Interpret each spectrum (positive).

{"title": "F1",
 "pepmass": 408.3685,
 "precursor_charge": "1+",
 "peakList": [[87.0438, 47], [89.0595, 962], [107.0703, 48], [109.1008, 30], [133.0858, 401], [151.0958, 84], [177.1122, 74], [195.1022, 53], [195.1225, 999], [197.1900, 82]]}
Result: [M+NH4]+ of C22H46O5; a weak lead is 2-[2-[2-(2-tetradecoxyethoxy)ethoxy]ethoxy]ethanol, CCCCCCCCCCCCCCOCCOCCOCCOCCO or something close to it. Class: Organooxygen compounds. (p = 0.64). It comes off at 12.0 min.
Assigned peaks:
  87.0438 C4H7O2+
  107.0703 C4H11O3+
  151.0958 C6H15O4+
  195.1225 C8H19O5+
  197.1900 C13H25O+
Candidates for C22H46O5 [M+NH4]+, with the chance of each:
  2-[2-[2-(2-tetradecoxyethoxy)ethoxy]ethoxy]ethanol, CCCCCCCCCCCCCCOCCOCCOCCOCCO 64%
  something else 36%

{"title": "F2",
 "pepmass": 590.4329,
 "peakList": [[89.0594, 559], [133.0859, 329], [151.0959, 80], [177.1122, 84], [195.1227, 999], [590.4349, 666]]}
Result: Small ions: 133.0859 C6H13O3+, 89.0594 C4H9O2+. It comes off at 12.1 min.

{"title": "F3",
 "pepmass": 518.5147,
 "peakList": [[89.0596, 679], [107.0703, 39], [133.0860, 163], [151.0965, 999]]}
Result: C31H68NO4+; most likely C31H64O4 as [M+NH4]+. No structure assigned. Class: Organooxygen compounds. (p = 0.71). It comes off at 12.1 min.
Assigned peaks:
  151.0965 C6H15O4+
Candidates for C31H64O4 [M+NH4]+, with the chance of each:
  2-[2-(2-pentacosoxyethoxy)ethoxy]ethanol, CCCCCCCCCCCCCCCCCCCCCCCCCOCCOCCOCCO 39%
  1-[2-[2-(2-dodecoxyethoxy)ethoxy]ethoxy]tridecane, CCCCCCCCCCCCCOCCOCCOCCOCCCCCCCCCCCC 19%
  something else 42%

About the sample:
Organism or sample type: Amycolatopsis japonicum
Mass spectrometer: Orbitrap ID-X
Preparation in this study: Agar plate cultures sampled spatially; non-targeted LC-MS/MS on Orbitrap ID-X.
Setting: agar plate
Title: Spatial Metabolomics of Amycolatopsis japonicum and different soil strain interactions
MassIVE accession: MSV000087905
